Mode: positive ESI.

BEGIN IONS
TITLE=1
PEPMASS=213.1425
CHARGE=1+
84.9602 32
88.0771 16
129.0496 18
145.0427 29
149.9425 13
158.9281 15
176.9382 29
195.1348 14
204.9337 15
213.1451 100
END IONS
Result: No formula scored well. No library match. tR 3.0 min.

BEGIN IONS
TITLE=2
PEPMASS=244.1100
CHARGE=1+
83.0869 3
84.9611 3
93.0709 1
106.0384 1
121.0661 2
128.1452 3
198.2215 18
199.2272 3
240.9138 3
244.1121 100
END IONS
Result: Low-mass fragments fit 121.0661 C8H9O+, 93.0709 C7H9+, 83.0869 C6H11+. No formula scored well. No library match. tR 3.4 min.

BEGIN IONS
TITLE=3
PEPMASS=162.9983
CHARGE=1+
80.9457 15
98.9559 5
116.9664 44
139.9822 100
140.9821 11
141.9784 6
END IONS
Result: Likely inorganic or metal-containing ion. (p = 0.80). tR 3.2 min.

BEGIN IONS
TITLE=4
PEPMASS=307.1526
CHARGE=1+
99.0447 4 C5H7O2+
124.0884 4
152.1453 14
207.0287 43 C10H7O5+
217.1611 3
245.0495 5
245.1565 5
263.1669 4
289.1453 5 C17H21O4+ (H2O lost)
307.1567 100 C17H23O5+ (precursor)
END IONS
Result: Tentative composition C17H23O5+. The call may need more than this one scan. (p = 0.73). tR 2.9 min.
Candidates for C17H22O5 [M+H]+, with the chance of each: Tenulin, CC1CC2OC(=O)C3(C)C2C(OC3(C)O)C2(C)C(=O)C=CC12 (12%); not listed (88%)

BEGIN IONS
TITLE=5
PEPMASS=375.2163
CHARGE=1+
89.0608 2
93.0709 2 C7H9+
119.0867 2 C9H11+
129.9025 2
308.0609 2
339.1962 3
357.2033 28 C20H30NaO4+ (H2O lost)
358.2130 8 C20H31NaO4+•
375.2152 100 C20H32NaO5+ (precursor)
END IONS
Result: Tentatively Prostaglandin E2, CCCCCC(O)C=CC1C(O)CC(=O)C1CC=CCCCC(=O)O or a related isomer (C20H32O5, [M+Na]+). This scan alone may not settle the call. (p = 0.55). tR 3.2 min.
Candidates for C20H32O5 [M+Na]+, with the chance of each: Prostaglandin E2, CCCCCC(O)C=CC1C(O)CC(=O)C1CC=CCCCC(=O)O (35%); PGI2, CCCCCC(O)C=CC1C(O)CC2OC(=CCCCC(=O)O)CC21 (25%); Prostaglandin H2, CCCCCC(O)C=CC1C2CC(OO2)C1CC=CCCCC(=O)O (7%); not listed (33%)

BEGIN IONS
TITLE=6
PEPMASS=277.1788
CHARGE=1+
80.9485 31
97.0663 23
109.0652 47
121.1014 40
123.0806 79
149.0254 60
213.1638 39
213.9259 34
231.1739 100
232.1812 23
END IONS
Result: Mass differences fit CH2O2 to 231.1739, CH2O2 + H2O to 213.1638. Low-mass fragments fit 121.1014 C9H13+. No formula scored well. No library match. tR 3.2 min.

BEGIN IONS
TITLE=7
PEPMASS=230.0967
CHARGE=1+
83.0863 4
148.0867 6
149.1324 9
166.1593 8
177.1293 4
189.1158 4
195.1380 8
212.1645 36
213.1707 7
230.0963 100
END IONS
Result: Low-mass fragments fit 83.0863 C6H11+. No formula scored well. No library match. tR 3.4 min.

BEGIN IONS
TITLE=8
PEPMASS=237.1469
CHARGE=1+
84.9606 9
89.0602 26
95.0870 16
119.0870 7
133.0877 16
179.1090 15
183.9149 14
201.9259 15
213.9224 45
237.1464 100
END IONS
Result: Low-mass fragments fit 89.0602 C4H9O2+. Possible markers: 89.0602 (polyethylene glycol unit). No formula scored well. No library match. tR 3.2 min.

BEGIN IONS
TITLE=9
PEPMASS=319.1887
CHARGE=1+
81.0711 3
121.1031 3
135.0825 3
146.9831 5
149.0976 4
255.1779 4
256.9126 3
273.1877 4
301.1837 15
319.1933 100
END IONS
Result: Tentative composition C19H27O4+. This scan alone may not settle the call. tR 3.3 min.

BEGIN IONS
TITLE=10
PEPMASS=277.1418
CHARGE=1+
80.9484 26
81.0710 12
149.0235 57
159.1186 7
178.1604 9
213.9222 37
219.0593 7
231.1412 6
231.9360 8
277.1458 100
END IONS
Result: Tentative composition C16H21O4+. The call may need more than this one scan. tR 3.2 min.

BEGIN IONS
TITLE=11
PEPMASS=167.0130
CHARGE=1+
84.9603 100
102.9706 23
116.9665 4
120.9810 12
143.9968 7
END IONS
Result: Likely inorganic or metal-containing ion. (p = 0.80). tR 3.2 min.

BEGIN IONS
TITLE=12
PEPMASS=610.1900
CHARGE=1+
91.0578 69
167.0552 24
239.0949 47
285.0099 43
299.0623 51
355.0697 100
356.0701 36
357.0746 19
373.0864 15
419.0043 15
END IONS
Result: Likely siloxane background ion. (p = 0.95). tR 3.0 min.

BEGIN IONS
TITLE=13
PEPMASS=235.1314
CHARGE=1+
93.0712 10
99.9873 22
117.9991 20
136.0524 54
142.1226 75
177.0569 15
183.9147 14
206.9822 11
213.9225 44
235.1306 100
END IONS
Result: Low-mass fragments fit 93.0712 C7H9+. No formula scored well. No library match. tR 3.3 min.

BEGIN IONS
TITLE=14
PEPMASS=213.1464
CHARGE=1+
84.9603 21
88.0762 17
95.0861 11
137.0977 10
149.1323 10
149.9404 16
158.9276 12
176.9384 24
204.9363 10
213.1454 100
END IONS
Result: Low-mass fragments fit 149.1323 C11H17+. No formula scored well. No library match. tR 3.4 min.

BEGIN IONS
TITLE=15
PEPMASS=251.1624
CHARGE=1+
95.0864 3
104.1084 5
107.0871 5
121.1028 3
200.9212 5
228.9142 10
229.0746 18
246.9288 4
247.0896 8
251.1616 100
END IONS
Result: Low-mass fragments fit 104.1084 C5H14NO+, 95.0864 C7H11+. Possible markers: 104.1084 (choline). No formula scored well. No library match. tR 2.9 min.

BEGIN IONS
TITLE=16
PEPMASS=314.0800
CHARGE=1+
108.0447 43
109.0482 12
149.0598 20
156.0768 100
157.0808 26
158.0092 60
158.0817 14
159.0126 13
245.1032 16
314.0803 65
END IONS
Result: Tentative formulas, best first: C12H16N3O5S+ (85% of fragment height). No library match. tR 3.1 min.

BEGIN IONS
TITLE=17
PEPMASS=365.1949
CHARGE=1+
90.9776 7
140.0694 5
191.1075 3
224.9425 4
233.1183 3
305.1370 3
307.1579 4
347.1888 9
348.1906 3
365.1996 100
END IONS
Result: Tentative composition C20H29O6+. This scan alone may not settle the call. tR 2.9 min.

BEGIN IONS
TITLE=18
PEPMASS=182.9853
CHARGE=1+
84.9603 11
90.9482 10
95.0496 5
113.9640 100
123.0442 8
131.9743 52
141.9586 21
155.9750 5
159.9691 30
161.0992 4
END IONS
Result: Likely inorganic or metal-containing ion. (p = 0.80). tR 3.1 min.

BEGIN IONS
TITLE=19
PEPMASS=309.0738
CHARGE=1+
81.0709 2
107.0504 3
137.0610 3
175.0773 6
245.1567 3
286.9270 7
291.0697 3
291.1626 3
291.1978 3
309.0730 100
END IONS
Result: Tentative composition C16H14NaO5+. tR 3.4 min.

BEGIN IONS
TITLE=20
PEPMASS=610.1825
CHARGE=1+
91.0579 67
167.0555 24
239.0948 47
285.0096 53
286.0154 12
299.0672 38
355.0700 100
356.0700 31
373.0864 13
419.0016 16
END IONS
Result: Likely siloxane background ion. (p = 0.95). tR 3.1 min.

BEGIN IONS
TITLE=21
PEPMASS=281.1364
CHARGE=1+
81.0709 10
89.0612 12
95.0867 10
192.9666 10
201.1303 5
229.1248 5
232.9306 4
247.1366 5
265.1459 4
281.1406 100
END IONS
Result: Tentative composition C15H21O5+. This scan alone may not settle the call. tR 2.9 min.

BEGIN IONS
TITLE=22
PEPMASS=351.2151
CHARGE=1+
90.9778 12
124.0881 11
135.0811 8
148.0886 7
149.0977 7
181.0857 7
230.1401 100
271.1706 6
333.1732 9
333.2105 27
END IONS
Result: The ion is C20H31O5+. This scan alone may not settle the call. tR 3.0 min.

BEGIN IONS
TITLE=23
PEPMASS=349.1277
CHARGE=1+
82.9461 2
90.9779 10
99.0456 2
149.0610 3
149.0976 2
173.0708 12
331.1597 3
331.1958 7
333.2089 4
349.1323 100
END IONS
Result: Low-mass fragments fit 149.0976 C10H13O+. No formula scored well. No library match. tR 3.0 min.

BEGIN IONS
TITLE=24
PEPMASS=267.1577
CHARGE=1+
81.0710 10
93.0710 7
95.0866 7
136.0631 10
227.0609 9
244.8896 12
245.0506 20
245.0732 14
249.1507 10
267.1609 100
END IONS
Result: Tentative composition C15H23O4+. This scan alone may not settle the call. tR 2.9 min.

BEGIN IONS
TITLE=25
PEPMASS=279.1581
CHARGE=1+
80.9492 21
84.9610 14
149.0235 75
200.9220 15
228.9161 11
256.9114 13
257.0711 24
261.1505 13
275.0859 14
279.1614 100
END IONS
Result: Tentative composition C16H23O4+. tR 3.1 min.

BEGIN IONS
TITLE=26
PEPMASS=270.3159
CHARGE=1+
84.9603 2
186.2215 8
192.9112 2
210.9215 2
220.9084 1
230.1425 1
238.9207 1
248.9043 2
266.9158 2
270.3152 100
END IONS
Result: Tentative composition C18H40N+. This scan alone may not settle the call. tR 2.9 min.

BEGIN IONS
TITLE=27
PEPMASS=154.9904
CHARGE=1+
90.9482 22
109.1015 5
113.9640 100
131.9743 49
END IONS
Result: Reads as iron adduct ion (FeC4H7N2O+). (p = 0.92). tR 3.1 min.

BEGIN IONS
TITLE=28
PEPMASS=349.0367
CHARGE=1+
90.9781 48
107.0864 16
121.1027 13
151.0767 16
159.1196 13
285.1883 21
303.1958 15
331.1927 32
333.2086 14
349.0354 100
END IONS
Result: The ion is C12H14KN4O4S+. Another ion of the same compound would help confirm this. tR 3.1 min.

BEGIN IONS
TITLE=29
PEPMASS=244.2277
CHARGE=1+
83.0869 9 C6H11+
84.9608 2
95.0866 2 C7H11+
97.1023 2 C7H13+
114.1288 2 C7H16N+
128.1449 6 C8H18N+
198.2216 47 C13H28N+ (CH2O2 lost)
199.2281 11
240.9137 8
244.2268 100 C14H30NO2+ (precursor)
END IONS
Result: Likely formula C14H29NO2 ([M+H]+, ion C14H30NO2+). Class: Carboxylic acids and derivatives. (p = 0.82). tR 3.3 min.
Candidates for C14H29NO2 [M+H]+, with the chance of each: CCCCCCCCNC(C(=O)O)C(C)CC (24%); 2-Amino-tetradecanoic acid, CCCCCCCCCCCCC(N)C(=O)O (5%); CCCCCCNC(CCCCCC)C(=O)O (in silico) (3%); CCCCCCCNC(CCCCC)C(=O)O (in silico) (3%); not listed (65%)

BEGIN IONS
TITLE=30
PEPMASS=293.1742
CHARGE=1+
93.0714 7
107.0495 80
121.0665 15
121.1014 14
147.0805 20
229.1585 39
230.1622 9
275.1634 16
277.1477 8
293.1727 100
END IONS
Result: Mass differences fit H2O to 275.1634, CH2O2 + H2O to 229.1585. Tentative formulas, best first: C17H25O4+ (56% of fragment height). The first would be C17H24O4 as [M+H]+. Assuming C17H25O4+: fragment formulas: 275.1634 C17H23O3+, 229.1585 C16H21O+, 147.0805 C10H11O+, 121.1014 C9H13+, 107.0495 C7H7O+. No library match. tR 3.3 min.

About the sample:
Species named by the depositors: Homo sapiens
Mass spectrometer: Q Exactive
Preparation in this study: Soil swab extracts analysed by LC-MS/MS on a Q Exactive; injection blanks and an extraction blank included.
Run details: treatment: corpse decomposition; setting: pine forest; health: pre rupture; material: soil beneath corpse left hip; time: 4 days since placement
Title: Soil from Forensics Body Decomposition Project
Tags: Corpse, Swab, Decomposition
Accession: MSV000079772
